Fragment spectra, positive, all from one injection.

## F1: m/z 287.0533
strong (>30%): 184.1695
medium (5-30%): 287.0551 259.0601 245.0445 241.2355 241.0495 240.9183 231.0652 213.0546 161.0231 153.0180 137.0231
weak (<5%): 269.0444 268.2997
Mass differences fit CO to 259.0601, C2H2O to 245.0445, C2H2O3 to 213.0546.

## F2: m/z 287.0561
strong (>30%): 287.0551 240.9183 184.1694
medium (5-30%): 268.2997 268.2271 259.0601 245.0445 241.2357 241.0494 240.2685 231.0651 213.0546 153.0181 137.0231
Mass differences fit CO to 259.0601, C2H2O to 245.0445, C2H2O3 to 213.0546.

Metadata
MS platform: LTQ Orbitrap
Run type: standard
Extract: 75% methanol with 0.1% formic acid
Material: polyphenol standard compound
Title: MSn study of polyphenol standards
